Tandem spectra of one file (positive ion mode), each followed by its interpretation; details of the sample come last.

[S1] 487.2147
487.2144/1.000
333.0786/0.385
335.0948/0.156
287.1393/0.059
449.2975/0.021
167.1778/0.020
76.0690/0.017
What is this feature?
Ion formula probably C21H36NaO11+. Likely class: Fatty Acyls. Observed at 252 s.
Structure candidates for C21H36O11 [M+Na]+, most likely first: C=CC(C)(CCC=C(C)CO)OC1OC(COC2OCC(O)C(O)C2O)C(O)C(O)C1O, p=26% | C=CC(C)(CCC=C(C)CO)OC1OC(COC2OCC(O)(CO)C2O)C(O)C(O)C1O, p=17% | other, p=57%
Peak formulas, by exact mass: 333.0786 = C11H18NaO10+ (loss of C10H18O) | 335.0948 = C11H20NaO10+ (loss of C10H16O) | 487.2144 = C21H36NaO11+ (precursor)

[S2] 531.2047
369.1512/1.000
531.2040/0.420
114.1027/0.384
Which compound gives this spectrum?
Likely formula C22H36O13 ([M+Na]+, ion C22H36NaO13+). A better scan would help confirm this. Observed at 233 s.
Peak formulas, by exact mass: 369.1512 = C16H26NaO8+ (loss of C6H10O5) | 531.2040 = C22H36NaO13+ (precursor)

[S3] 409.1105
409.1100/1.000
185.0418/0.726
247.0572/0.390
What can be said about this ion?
[M+Na]+ of C17H22O10; a weak lead is Sinapoylhexoside, COc1cc(C=CC(=O)OC2OC(CO)C(O)C(O)C2O)cc(OC)c1O or something close to it. Observed at 233 s.
Structure candidates for C17H22O10 [M+Na]+, most likely first: Sinapoylhexoside, COc1cc(C=CC(=O)OC2OC(CO)C(O)C(O)C2O)cc(OC)c1O, p=13% | Sinapic acid O-glucoside, COc1cc(C=CC(=O)O)cc(OC)c1OC1OC(CO)C(O)C(O)C1O, p=7% | other, p=80%
Peak formulas, by exact mass: 185.0418 = C6H10NaO5+ | 247.0572 = C11H12NaO5+ (loss of C6H10O5) | 409.1100 = C17H22NaO10+ (precursor)

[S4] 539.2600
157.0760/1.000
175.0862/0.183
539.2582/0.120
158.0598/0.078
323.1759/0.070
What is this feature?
Ion formula probably C26H39N2O10+. Another ion of the same compound would help confirm this. Observed at 245 s.
Peak formulas, by exact mass: 157.0760 = C10H9N2+ | 158.0598 = C10H8NO+ | 175.0862 = C10H11N2O+ | 539.2582 = C26H39N2O10+ (precursor)

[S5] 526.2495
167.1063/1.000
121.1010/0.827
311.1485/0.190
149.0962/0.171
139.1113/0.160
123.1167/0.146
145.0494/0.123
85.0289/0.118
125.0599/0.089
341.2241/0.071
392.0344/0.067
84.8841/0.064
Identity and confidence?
[M+NH4]+ of C22H36O13; a weak lead is CC(=CCOC1OC(CO)C(O)C(O)C1O)CCC=C(C)C(=O)OC1OC(CO)C(O)C(O)C1O or something close to it. Observed at 233 s.
Structure candidates for C22H36O13 [M+NH4]+, most likely first: CC(=CCOC1OC(CO)C(O)C(O)C1O)CCC=C(C)C(=O)OC1OC(CO)C(O)C(O)C1O, p=20% | 6-O-Oleuropeoylsucrose, CC(C)(O)C1CC=C(C(=O)OCC2OC(OC3(CO)OC(CO)C(O)C3O)C(O)C(O)C2O)CC1, p=3% | other, p=77%
Peak formulas, by exact mass: 85.0289 = C4H5O2+ | 121.1010 = C9H13+ | 123.1167 = C9H15+ | 125.0599 = C7H9O2+ | 139.1113 = C9H15O+ | 145.0494 = C6H9O4+ | 149.0962 = C10H13O+ | 167.1063 = C10H15O2+

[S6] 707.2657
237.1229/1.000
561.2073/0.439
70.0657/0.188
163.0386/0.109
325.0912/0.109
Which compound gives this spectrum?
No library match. Tentative formulas, best first: C33H43N2O15+ (88% of fragment height). Precursor loses C6H10O4 to 561.2073. Low-mass fragments fit 70.0657 C4H8N+. Possible markers: 70.0657 (proline immonium). Observed at 235 s.

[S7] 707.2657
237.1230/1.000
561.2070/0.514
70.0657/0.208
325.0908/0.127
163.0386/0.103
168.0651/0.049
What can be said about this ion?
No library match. Tentative formulas, best first: C33H43N2O15+ (77% of fragment height). Precursor loses C6H10O4 to 561.2070. Observed at 240 s.

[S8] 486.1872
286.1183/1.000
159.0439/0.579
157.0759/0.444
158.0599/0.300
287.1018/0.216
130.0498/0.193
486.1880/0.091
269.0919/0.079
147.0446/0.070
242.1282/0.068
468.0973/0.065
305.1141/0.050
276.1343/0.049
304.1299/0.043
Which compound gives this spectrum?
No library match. Tentative formulas, best first: C24H28N3O8+ (83% of fragment height). Low-mass fragments fit 157.0759 C10H9N2+, 130.0498 C5H8NO3+. Observed at 244 s.

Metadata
Organism: Rotheca myricoides
Instrument: Orbitrap Fusion
Study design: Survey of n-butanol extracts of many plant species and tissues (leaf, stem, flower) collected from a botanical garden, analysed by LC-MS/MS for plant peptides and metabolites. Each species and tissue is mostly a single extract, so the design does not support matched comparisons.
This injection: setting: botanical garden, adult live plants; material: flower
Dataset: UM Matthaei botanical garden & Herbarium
